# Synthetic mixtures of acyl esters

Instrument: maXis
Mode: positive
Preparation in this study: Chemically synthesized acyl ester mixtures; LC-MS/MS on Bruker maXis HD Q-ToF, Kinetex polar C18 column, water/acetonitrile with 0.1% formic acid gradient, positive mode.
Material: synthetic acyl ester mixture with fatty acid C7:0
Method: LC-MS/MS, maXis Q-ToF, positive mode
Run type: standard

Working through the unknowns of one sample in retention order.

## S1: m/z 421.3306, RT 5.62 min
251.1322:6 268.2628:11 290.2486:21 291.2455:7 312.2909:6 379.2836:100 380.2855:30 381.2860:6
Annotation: Best ion formula, uncertain: C26H45O4+. Possibly formed in the source.
Annotated peaks: 379.2836: C23H39O4+ (C3H6 lost)

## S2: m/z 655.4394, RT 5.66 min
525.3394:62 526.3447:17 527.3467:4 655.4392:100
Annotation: Best ion formula, uncertain: C34H64NaO10+.
Annotated peaks: 525.3394: C27H50NaO8+ | 655.4392: precursor

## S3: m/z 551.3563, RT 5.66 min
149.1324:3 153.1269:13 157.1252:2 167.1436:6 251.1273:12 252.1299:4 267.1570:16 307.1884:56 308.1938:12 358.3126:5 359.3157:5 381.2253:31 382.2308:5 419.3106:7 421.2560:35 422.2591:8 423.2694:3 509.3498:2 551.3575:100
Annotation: Best ion formula, uncertain: C29H52NaO8+.
Annotated peaks: 149.1324: C11H17+ | 153.1269: C10H17O+ | 167.1436: C11H19O+ | 251.1273: C14H19O4+ | 267.1570: C13H24NaO4+ | 307.1884: C16H28NaO4+ | 359.3157: C21H43O4+ | 381.2253: C19H34NaO6+ | 421.2560: C22H38NaO6+ | 509.3498: C29H49O7+ (H3NaO lost) | 551.3575: precursor

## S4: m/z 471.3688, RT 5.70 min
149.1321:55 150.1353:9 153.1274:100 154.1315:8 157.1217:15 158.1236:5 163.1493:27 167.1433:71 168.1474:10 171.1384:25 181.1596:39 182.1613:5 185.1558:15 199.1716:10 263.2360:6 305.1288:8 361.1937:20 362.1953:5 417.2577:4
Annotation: Best ion formula, uncertain: C27H51O6+. Another ion of the same compound would help confirm this.
Annotated peaks: 149.1321: C11H17+ | 153.1274: C10H17O+ | 157.1217: C9H17O2+ | 163.1493: C12H19+ | 167.1433: C11H19O+ | 171.1384: C10H19O2+ | 181.1596: C12H21O+

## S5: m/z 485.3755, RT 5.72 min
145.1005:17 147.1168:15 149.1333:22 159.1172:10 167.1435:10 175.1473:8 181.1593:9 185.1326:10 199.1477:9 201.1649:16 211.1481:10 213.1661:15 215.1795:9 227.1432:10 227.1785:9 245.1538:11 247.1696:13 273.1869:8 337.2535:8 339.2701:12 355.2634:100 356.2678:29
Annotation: Low-mass fragments fit 167.1435 C11H19O+, 159.1172 C12H15+, 149.1333 C11H17+, 147.1168 C11H15+. Tentative formulas, best first: C30H49N2O3+, score 0.08.

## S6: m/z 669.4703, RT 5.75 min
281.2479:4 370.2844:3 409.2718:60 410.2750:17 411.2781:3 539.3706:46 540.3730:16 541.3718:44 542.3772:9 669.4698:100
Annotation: Best ion formula, uncertain: C39H66NaO7+. Another ion of the same compound would help confirm this.
Annotated peaks: 281.2479: C18H33O2+ | 409.2718: C25H38NaO3+ | 539.3706: C32H52NaO5+ | 669.4698: precursor

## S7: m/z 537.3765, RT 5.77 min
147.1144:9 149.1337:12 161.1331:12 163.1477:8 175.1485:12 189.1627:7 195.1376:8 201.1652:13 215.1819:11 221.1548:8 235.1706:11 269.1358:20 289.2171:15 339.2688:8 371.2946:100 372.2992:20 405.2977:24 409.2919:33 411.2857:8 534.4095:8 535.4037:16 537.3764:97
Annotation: Composition C29H54NaO7+; not identified further. This scan alone may not settle the call.

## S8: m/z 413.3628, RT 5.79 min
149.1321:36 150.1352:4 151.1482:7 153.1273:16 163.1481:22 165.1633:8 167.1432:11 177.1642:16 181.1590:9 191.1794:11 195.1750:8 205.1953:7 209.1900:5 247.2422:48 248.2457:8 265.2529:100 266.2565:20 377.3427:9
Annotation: [M+H]+ of C25H48O4; a weak lead is 6-nonadecan-9-yloxy-6-oxohexanoic acid, CCCCCCCCCCC(CCCCCCCC)OC(=O)CCCCC(=O)O or something close to it. Class: Fatty Acyls.
Annotated peaks: 149.1321: C11H17+ | 151.1482: C11H19+ | 153.1273: C10H17O+ | 163.1481: C12H19+ | 165.1633: C12H21+ | 167.1432: C11H19O+ | 177.1642: C13H21+ | 181.1590: C12H21O+ | 191.1794: C14H23+ | 195.1750: C13H23O+ | 205.1953: C15H25+ | 209.1900: C14H25O+ | 265.2529: C18H33O+ | 377.3427: C25H45O2+ (2 H2O lost)

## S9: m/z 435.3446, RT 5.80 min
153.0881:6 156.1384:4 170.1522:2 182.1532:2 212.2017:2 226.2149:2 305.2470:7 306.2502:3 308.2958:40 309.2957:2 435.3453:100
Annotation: Low-mass fragments fit 156.1384 C9H18NO+.

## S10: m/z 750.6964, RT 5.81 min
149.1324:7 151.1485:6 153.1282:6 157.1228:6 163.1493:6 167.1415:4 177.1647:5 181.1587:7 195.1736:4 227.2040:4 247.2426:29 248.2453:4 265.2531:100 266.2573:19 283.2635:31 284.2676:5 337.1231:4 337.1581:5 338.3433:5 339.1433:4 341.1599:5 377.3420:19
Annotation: Best ion formula, uncertain: C47H92NO5+.
Annotated peaks: 149.1324: C11H17+ | 151.1485: C11H19+ | 153.1282: C10H17O+ | 157.1228: C9H17O2+ | 163.1493: C12H19+ | 177.1647: C13H21+ | 181.1587: C12H21O+ | 247.2426: C18H31+ | 265.2531: C18H33O+ | 283.2635: C18H35O2+ | 338.3433: C22H44NO+ | 377.3420: C25H45O2+

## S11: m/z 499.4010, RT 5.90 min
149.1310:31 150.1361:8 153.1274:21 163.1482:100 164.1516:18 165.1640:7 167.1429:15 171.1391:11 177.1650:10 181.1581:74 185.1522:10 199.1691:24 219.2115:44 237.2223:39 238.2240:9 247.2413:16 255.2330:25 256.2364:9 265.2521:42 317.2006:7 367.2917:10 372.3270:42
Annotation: Best ion formula, uncertain: C29H55O6+. Class: Fatty Acyls.
Annotated peaks: 153.1274: C10H17O+ | 163.1482: C12H19+ | 165.1640: C12H21+ | 167.1429: C11H19O+ | 171.1391: C10H19O2+ | 181.1581: C12H21O+ | 199.1691: C12H23O2+ | 219.2115: C16H27+ | 237.2223: C16H29O+ | 247.2413: C18H31+ | 255.2330: C16H31O2+ | 265.2521: C18H33O+

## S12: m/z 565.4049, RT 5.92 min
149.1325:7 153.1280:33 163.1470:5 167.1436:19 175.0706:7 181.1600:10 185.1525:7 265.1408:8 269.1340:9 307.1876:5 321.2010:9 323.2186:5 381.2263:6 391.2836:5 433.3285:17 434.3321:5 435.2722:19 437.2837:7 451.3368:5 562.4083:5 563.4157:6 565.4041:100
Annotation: Low-mass fragments fit 167.1436 C11H19O+, 153.1280 C10H17O+, 149.1325 C11H17+.

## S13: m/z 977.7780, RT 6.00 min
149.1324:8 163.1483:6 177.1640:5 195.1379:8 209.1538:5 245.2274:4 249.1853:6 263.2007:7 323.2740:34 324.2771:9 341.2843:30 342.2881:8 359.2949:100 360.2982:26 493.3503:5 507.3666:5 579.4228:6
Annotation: [2M+H]+ of C31H52O4; a weak lead is CCCCCC=CCC=CCC=CCC=CCCCCCC(=O)OC(CCCCCC)CC(=O)O or something close to it. Another ion of the same compound would help confirm this.
Annotated peaks: 149.1324: C11H17+ | 163.1483: C12H19+ | 177.1640: C13H21+ | 195.1379: C12H19O2+ | 209.1538: C13H21O2+ | 245.2274: C18H29+ | 249.1853: C16H25O2+ | 263.2007: C17H27O2+ | 323.2740: C24H35+ | 341.2843: C24H37O+ | 359.2949: C24H39O2+ | 507.3666: C30H51O6+

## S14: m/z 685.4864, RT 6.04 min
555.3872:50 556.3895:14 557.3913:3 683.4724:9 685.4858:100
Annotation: Unassigned.

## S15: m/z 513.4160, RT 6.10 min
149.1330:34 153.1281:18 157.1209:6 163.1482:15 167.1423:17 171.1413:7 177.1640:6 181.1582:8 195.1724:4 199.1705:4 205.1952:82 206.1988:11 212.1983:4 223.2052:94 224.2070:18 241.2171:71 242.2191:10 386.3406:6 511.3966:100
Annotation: Best ion formula, uncertain: C30H57O6+.
Annotated peaks: 149.1330: C11H17+ | 153.1281: C10H17O+ | 163.1482: C12H19+ | 167.1423: C11H19O+ | 177.1640: C13H21+ | 181.1582: C12H21O+ | 205.1952: C15H25+ | 223.2052: C15H27O+ | 241.2171: C15H29O2+

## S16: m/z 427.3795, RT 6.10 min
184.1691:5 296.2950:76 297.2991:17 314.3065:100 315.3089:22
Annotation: Best ion formula, uncertain: C26H51O4+. This scan alone may not settle the call. Some main peaks are unassigned, so the spectrum may be mixed.

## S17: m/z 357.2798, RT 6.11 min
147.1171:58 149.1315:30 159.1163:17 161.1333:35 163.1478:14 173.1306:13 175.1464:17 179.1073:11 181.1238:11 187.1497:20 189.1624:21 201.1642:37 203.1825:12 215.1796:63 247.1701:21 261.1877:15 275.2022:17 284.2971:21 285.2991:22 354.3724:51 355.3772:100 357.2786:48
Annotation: Best ion formula, uncertain: C24H37O2+. Possibly formed in the source.

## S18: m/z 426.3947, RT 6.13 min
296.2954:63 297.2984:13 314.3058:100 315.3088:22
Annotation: Ion C26H52NO3+, likely [M+H]+ of C26H51NO3; structure open. Class: Fatty Acyls.
Annotated peaks: 296.2954: C19H38NO+ | 314.3058: C19H40NO2+

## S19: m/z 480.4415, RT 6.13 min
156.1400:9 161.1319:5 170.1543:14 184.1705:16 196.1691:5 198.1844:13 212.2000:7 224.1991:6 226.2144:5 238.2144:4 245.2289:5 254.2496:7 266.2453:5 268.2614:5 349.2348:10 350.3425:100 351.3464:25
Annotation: Best ion formula, uncertain: C30H58NO3+.
Annotated peaks: 161.1319: C12H17+ | 170.1543: C10H20NO+ | 184.1705: C11H22NO+ | 196.1691: C12H22NO+ | 350.3425: C23H44NO+

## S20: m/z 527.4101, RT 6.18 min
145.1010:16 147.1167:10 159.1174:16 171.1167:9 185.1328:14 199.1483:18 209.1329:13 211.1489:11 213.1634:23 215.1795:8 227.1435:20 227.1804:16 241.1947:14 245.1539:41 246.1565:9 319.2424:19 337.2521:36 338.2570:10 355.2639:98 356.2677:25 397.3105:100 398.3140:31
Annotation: [M+H-2H2O]+ of C34H58O6; a weak lead is CCCCCCCCCC(=O)OC1CCC2(C)C(C1)CC(O)C1C2CC(O)C2(C)C(C(C)CCC(=O)O)CCC12 or something close to it. Class: Steroids and steroid derivatives.
Ranked candidates: CCCCCCCCCC(=O)OC1CCC2(C)C(C1)CC(O)C1C2CC(O)C2(C)C(C(C)CCC(=O)O)CCC12 as [M+H-2H2O]+, p=28% | CC(C)=CCCC(C)=CCOC(=O)CCC(C)C1CCC2C3C(O)CC4CC(O)CCC4(C)C3CC(O)C12C as [M+H-H2O]+, p=4% | CCCCCC=CC=CCOC(=O)CCC(C)C1CCC2C3C(O)CC4CC(O)CCC4(C)C3CC(O)C12C as [M+H-H2O]+ (in silico), p=3% | not listed, p=65%
Annotated peaks: 145.1010: C11H13+ | 147.1167: C11H15+ | 159.1174: C12H15+ | 171.1167: C13H15+ | 185.1328: C14H17+ | 199.1483: C15H19+ | 209.1329: C16H17+ | 211.1489: C16H19+ | 213.1634: C16H21+ | 215.1795: C16H23+ | 227.1435: C16H19O+ | 227.1804: C17H23+ | 241.1947: C18H25+ | 245.1539: C16H21O2+ | 337.2521: C24H33O+ | 355.2639: C24H35O2+ | 397.3105: C27H41O2+

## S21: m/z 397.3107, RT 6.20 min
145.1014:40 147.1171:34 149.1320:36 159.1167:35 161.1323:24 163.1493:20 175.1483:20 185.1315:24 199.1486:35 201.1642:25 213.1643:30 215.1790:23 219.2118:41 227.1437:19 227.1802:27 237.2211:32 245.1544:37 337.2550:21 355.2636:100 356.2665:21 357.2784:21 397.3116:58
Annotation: Best ion formula, uncertain: C27H41O2+.
Annotated peaks: 145.1014: C11H13+ | 147.1171: C11H15+ | 149.1320: C11H17+ | 159.1167: C12H15+ | 161.1323: C12H17+ | 175.1483: C13H19+ | 199.1486: C15H19+ | 201.1642: C15H21+ | 213.1643: C16H21+ | 215.1790: C16H23+ | 219.2118: C16H27+ | 227.1437: C16H19O+ | 227.1802: C17H23+ | 237.2211: C16H29O+ | 245.1544: C16H21O2+ | 355.2636: C24H35O2+ (C3H6 lost) | 357.2784: C24H37O2+ (C3H4 lost) | 397.3116: precursor

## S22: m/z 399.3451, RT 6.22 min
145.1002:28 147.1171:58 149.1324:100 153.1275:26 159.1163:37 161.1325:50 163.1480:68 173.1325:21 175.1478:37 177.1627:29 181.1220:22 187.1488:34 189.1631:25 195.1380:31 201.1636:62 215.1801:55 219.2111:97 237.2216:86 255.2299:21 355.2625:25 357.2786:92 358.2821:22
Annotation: Best ion formula, uncertain: C24H47O4+. This scan alone may not settle the call.
Annotated peaks: 147.1171: C11H15+ | 149.1324: C11H17+ | 153.1275: C10H17O+ | 159.1163: C12H15+ | 161.1325: C12H17+ | 163.1480: C12H19+ | 173.1325: C13H17+ | 175.1478: C13H19+ | 181.1220: C11H17O2+ | 187.1488: C14H19+ | 189.1631: C14H21+ | 195.1380: C12H19O2+ | 201.1636: C15H21+ | 215.1801: C16H23+ | 219.2111: C16H27+ | 237.2216: C16H29O+
